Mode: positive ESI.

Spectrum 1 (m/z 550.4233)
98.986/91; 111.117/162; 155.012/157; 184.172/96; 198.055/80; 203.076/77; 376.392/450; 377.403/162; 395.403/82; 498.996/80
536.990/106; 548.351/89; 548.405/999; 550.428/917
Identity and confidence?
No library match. Formula: undetermined. Small ions: 111.117 C8H15+. Elutes at 10.6 min.

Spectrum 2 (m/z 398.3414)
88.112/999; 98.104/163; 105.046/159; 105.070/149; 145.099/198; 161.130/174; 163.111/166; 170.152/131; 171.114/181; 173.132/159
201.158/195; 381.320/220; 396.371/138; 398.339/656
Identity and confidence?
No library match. Candidate ion formulas, none certain: C27H44NO+ (score 0.12, explains 22%). Small ions: 173.132 C13H17+, 163.111 C11H15O+, 88.112 C5H14N+. Elutes at 10.7 min.

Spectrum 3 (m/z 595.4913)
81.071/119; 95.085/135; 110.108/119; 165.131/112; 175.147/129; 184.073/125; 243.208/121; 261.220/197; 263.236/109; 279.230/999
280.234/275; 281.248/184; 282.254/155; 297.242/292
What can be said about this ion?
Ion C36H67O6+, likely [M+H]+ of C36H66O6; structure open. Elutes at 10.7 min.

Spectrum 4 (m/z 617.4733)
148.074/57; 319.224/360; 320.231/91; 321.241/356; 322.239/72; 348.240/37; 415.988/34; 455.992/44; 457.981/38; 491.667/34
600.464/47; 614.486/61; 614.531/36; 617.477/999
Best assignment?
Tentative composition C36H66NaO6+. Another ion of the same compound would help confirm this. Confidence 0.90. Elutes at 10.7 min.

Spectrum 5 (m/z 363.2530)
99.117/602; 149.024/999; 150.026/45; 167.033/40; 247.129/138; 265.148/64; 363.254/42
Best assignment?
Tentatively Diheptyl phthalate, CCCCCCCOC(=O)c1ccccc1C(=O)OCCCCCCC or a related isomer (C22H34O4, [M+H]+). This scan alone may not settle the call. Confidence 0.64. Elutes at 10.9 min.
Possible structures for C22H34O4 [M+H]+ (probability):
Diheptyl phthalate, CCCCCCCOC(=O)c1ccccc1C(=O)OCCCCCCC: 16%
Diisoheptyl phthalate, CC(C)CCCCOC(=O)c1ccccc1C(=O)OCCCCC(C)C: 4%
something else: 80%

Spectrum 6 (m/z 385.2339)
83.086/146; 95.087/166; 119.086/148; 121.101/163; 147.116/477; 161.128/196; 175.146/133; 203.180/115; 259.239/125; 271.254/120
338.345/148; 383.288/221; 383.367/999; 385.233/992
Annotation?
Tentative composition C22H34NaO4+. Another ion of the same compound would help confirm this. Elutes at 11.0 min.

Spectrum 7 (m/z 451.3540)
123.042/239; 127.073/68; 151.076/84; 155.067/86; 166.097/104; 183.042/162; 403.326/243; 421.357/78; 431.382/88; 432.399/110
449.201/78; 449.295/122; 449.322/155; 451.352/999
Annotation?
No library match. Formula: undetermined. Small ions: 166.097 C8H12N3O+, 151.076 C9H11O2+. Elutes at 11.3 min.

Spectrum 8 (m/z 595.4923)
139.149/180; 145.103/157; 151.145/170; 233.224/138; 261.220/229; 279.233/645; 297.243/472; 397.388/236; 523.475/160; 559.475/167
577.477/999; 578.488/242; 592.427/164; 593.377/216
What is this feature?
Tentative composition C36H67O6+. Elutes at 11.3 min.

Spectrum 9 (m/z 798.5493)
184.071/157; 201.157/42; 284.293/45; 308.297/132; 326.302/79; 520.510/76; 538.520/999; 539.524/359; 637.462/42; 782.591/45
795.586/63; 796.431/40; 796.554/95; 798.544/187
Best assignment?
Probably PI-Cer 34:0;O3, C40H80NO12P, as [M+H]+. Confidence 0.75. Elutes at 11.3 min.

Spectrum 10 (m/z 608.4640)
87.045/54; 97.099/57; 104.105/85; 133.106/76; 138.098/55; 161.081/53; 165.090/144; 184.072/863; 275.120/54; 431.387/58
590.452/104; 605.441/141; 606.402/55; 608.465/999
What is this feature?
Ion C32H67NO7P+, likely [M+H]+ of C32H66NO7P; structure open. Class: Glycerophospholipids. Confidence 0.86. Elutes at 11.5 min.

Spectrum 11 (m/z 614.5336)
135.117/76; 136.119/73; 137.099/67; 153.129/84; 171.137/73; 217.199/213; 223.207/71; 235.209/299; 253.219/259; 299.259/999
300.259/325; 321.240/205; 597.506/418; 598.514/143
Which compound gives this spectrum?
Tentative composition C36H72NO6+. Another ion of the same compound would help confirm this. Elutes at 11.6 min.

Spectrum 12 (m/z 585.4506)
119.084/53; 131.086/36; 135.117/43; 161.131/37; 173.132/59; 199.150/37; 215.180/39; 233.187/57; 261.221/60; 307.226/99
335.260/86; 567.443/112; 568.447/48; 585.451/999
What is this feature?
The ion is C37H61O5+. Elutes at 11.7 min.

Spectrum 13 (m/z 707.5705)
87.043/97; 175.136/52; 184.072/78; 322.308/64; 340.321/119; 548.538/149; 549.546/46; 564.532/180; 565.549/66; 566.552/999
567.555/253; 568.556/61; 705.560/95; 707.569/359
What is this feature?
Fragment formulas: 548.538 C36H70NO2+, 340.321 C21H42NO2+, 87.043 C4H7O2+. The ion is C38H80N2O7P+. Elutes at 12.3 min.

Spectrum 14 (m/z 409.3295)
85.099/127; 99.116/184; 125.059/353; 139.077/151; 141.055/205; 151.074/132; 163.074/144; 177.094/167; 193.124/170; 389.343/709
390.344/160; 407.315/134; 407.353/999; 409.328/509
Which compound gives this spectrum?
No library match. Formula: undetermined. Small ions: 141.055 C7H9O3+, 125.059 C7H9O2+. Elutes at 12.3 min.

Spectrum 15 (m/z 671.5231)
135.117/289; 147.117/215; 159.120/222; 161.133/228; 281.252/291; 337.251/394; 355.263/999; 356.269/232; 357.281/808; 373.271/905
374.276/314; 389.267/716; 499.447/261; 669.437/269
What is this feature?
The ion is C42H71O6+. This scan alone may not settle the call. Elutes at 12.5 min.

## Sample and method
Source: Mus musculus
Mass spectrometer: maXis
Dataset: CalTech murine model autism study
Repository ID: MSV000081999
